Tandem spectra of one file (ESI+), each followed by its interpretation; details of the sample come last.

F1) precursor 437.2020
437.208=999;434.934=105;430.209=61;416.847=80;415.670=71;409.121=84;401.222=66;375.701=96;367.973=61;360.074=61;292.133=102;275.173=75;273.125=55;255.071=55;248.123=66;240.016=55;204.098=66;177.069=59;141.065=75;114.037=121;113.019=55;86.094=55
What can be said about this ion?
Best ion formula, uncertain: C23H30N2NaO5+. A better scan would help confirm this. It comes off at 3.1 min.

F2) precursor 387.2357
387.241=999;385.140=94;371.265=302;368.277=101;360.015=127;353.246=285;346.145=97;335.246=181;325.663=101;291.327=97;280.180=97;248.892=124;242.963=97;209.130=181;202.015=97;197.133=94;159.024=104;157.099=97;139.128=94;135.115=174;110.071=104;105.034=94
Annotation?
Losses from the precursor: H2S to 353.246. No formula scored well. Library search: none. It comes off at 3.6 min.

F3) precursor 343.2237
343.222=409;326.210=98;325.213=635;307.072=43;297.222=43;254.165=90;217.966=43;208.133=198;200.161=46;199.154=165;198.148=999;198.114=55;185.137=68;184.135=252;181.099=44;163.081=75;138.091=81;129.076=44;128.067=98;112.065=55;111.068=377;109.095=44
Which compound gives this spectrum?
Best ion formula, uncertain: C17H31N2O5+. A better scan would help confirm this. (p = 0.79). It comes off at 3.7 min.
Annotated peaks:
- 343.222 C17H31N2O5+ precursor
- 325.213 C17H29N2O4+
- 208.133 C12H18NO2+
- 198.148 C11H20NO2+
- 198.114 C10H16NO3+
- 138.091 C8H12NO+

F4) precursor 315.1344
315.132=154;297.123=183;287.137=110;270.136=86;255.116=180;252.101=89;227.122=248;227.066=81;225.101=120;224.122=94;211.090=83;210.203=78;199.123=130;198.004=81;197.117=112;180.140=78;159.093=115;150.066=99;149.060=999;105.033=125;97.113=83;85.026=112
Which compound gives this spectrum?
Likely formula C17H18N2O4 ([M+H]+, ion C17H19N2O4+). (p = 0.83). It comes off at 4.0 min.
Annotated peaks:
- 315.132 C17H19N2O4+ precursor
- 297.123 C17H17N2O3+
- 287.137 C16H19N2O3+
- 252.101 C16H14NO2+
- 225.101 C14H13N2O+
- 199.123 C13H15N2+
- 149.060 C9H9O2+
- 105.033 C7H5O+

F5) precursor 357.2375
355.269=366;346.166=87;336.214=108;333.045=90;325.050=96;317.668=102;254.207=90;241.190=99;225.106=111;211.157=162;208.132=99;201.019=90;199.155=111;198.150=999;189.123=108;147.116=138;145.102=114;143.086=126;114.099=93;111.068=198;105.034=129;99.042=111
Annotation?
Best ion formula, uncertain: C18H33N2O5+. A better scan would help confirm this. (p = 0.66). It comes off at 4.0 min.
Annotated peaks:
- 241.190 C13H25N2O2+
- 208.132 C12H18NO2+
- 198.150 C11H20NO2+
- 189.123 C8H17N2O3+
- 147.116 C11H15+
- 145.102 C11H13+
- 143.086 C11H11+
- 105.034 C7H5O+

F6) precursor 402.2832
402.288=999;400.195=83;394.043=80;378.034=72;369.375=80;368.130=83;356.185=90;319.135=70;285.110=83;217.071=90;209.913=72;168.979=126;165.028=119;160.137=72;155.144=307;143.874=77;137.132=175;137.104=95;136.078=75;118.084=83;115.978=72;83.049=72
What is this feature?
Low-mass fragments fit 155.144 C10H19O+. No formula scored well. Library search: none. It comes off at 4.1 min.

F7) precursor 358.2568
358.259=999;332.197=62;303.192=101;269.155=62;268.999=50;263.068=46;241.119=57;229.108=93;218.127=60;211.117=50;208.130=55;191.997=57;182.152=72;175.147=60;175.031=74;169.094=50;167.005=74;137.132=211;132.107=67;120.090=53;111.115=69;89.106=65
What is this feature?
Best ion formula, uncertain: C19H36NO5+. A better scan would help confirm this. It comes off at 4.1 min.

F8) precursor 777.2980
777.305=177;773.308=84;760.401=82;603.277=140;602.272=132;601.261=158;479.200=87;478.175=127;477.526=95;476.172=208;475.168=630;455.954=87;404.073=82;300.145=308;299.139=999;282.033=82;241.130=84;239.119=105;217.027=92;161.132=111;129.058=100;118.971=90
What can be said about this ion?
Likely formula C39H44N4O13 ([M+H]+, ion C39H45N4O13+). A better scan would help confirm this. (p = 0.72). It comes off at 4.1 min.
Annotated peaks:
- 777.305 C39H45N4O13+ precursor
- 478.175 C29H24N3O4+
- 299.139 C17H19N2O3+
- 239.119 C15H15N2O+
- 161.132 C12H17+

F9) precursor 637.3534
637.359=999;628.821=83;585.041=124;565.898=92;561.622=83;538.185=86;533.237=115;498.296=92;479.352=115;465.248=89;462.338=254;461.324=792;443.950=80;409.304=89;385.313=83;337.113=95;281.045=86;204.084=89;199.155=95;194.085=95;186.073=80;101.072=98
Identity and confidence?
Best ion formula, uncertain: C32H54NaO11+. A better scan would help confirm this. It comes off at 4.1 min.

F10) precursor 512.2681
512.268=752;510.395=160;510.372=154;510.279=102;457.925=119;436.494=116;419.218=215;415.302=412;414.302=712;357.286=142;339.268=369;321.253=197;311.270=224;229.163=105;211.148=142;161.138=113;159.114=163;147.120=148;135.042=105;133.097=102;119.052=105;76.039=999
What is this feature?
Best ion formula, uncertain: C26H42NO7S+. (p = 0.57). It comes off at 4.2 min.
Ranked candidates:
- 19% CC(CCC(=O)NCC(=O)O)C1CCC2C3CC=C4CC(OS(=O)(=O)O)CCC4(C)C3CCC12C as [M+H]+
- 10% CC(CCC(=O)NCC(=O)O)C1CCC2C3C(O)CC4CC(OS(=O)(=O)O)CCC4(C)C3CCC12C as [M+H-H2O]+
- 71% not listed
Annotated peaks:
- 512.268 C26H42NO7S+ precursor
- 414.302 C26H40NO3+
- 339.268 C24H35O+
- 229.163 C13H25OS+
- 211.148 C16H19+
- 147.120 C8H19S+
- 119.052 C5H11OS+
- 76.039 C2H6NO2+

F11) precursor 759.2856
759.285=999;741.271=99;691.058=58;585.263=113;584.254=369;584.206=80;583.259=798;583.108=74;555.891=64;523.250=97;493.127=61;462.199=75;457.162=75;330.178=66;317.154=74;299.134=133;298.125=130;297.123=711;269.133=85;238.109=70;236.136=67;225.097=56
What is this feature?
Likely formula C39H42N4O12 ([M+H]+, ion C39H43N4O12+). A better scan would help confirm this. (p = 0.77). It comes off at 4.3 min.
Annotated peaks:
- 759.285 C39H43N4O12+ precursor
- 584.254 C37H34N3O4+
- 462.199 C20H32NO11+
- 297.123 C17H17N2O3+
- 238.109 C12H16NO4+

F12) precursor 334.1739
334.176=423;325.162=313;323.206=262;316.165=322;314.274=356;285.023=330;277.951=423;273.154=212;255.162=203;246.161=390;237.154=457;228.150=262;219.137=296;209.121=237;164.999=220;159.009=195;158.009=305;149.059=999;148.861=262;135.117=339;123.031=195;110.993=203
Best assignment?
Losses from the precursor: H2O to 316.165. Low-mass fragments fit 135.117 C10H15+. No formula scored well. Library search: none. It comes off at 4.3 min.

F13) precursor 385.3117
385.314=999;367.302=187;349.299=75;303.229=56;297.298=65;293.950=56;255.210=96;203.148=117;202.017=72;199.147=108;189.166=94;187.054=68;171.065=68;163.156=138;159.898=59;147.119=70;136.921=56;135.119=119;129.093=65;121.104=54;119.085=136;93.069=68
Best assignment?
Losses from the precursor: H2O to 367.302. Low-mass fragments fit 163.156 C6H19N4O+. No formula scored well. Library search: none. It comes off at 4.5 min.

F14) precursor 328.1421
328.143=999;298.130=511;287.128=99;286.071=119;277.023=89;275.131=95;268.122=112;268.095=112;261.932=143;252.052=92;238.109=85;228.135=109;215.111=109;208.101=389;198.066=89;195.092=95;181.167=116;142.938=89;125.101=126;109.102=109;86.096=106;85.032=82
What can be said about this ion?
Losses from the precursor: CH2O to 298.130, C2H4O2 to 268.122. Low-mass fragments fit 109.102 C8H13+, 86.096 C5H12N+. Commonly read as 86.096 (leucine or isoleucine immonium), though other structures fit. No formula scored well. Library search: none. It comes off at 4.5 min.

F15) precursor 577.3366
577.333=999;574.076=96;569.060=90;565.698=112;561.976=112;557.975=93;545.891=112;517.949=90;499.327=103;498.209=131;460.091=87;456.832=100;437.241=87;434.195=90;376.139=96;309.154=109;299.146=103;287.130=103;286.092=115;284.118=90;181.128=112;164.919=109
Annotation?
Best ion formula, uncertain: C30H50NaO9+. Another ion of the same compound would help confirm this. It comes off at 4.5 min.

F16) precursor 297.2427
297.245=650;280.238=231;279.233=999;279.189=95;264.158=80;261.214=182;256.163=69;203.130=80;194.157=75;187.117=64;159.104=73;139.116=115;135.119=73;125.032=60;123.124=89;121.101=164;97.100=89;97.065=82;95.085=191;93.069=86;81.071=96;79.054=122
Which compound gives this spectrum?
Losses from the precursor: H2O to 279.233. Candidate ion formulas, none certain: C18H33O3+ (score 0.92, explains 50%). The first would be C18H32O3 as [M+H]+. Assuming C18H33O3+: fragments: 279.233 C18H31O2+, 121.101 C9H13+, 97.065 C6H9O+, 95.085 C7H11+, 93.069 C7H9+, 81.071 C6H9+, 79.054 C6H7+. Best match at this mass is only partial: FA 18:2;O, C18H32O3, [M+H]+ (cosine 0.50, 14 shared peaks). It comes off at 5.2 min.

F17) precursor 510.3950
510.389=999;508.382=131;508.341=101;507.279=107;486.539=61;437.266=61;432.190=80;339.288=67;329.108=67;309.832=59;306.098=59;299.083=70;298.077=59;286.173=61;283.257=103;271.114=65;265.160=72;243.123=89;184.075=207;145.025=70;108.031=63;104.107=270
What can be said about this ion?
Ion formula C26H57NO6P+; adduct and structure open. A better scan would help confirm this. It comes off at 5.2 min.

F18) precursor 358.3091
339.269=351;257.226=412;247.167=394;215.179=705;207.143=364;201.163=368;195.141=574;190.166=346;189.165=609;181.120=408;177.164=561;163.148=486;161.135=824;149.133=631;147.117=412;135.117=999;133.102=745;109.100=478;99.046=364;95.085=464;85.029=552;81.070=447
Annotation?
Low-mass fragments fit 149.133 C11H17+, 147.117 C11H15+, 135.117 C10H15+, 133.102 C10H13+, 95.085 C7H11+, 85.029 C4H5O2+, 81.070 C6H9+. No formula scored well. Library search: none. It comes off at 5.2 min.

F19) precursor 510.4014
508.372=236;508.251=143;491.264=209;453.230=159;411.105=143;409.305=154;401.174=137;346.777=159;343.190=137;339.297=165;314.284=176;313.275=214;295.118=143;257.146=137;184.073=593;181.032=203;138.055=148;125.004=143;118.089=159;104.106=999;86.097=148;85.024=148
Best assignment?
Low-mass fragments fit 104.106 C5H14NO+, 86.097 C5H12N+. Commonly read as 104.106 (choline), though other structures fit. No formula scored well. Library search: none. It comes off at 5.9 min.

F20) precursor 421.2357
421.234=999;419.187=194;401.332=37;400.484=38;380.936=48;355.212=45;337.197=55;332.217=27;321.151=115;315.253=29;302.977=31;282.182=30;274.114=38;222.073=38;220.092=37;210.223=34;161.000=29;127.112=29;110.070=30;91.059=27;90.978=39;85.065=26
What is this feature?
Best ion formula, uncertain: C18H39NaO7P+. A better scan would help confirm this. It comes off at 6.0 min.

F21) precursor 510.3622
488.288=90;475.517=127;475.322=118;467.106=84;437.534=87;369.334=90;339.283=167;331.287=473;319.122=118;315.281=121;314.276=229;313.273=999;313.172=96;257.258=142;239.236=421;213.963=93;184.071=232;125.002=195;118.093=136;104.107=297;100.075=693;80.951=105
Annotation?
Best ion formula, uncertain: C25H52NO9+. (p = 0.74). It comes off at 6.0 min.
Annotated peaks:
- 369.334 C23H45O3+
- 313.273 C19H37O3+
- 239.236 C16H31O+

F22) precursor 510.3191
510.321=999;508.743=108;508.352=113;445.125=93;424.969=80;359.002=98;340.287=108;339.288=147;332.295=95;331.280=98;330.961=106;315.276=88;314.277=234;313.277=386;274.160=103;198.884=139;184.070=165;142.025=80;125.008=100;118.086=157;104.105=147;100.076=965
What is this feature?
Best ion formula, uncertain: C24H49NO8P+. Likely class: Glycerophospholipids. (p = 0.65). It comes off at 6.1 min.
Ranked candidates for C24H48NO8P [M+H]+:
- 43% CCCCCCCCCCCCCCCC(=O)OCC(O)COP(=O)(O)OCCNC(=O)CC
- 57% not listed
Annotated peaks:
- 510.321 C24H49NO8P+ precursor
- 340.287 C20H38NO3+
- 339.288 C21H39O3+
- 332.295 C22H38NO+
- 274.160 C20H20N+
- 118.086 C5H12NO2+
- 100.076 C5H10NO+

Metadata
Organism: Homo sapiens
MS platform: impact
Time: day 6
Extract: ethanol-water (9:1)
Clinical group: healthy
Material: feces
Method: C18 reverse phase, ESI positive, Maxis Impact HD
Project: Malawi Legume Study
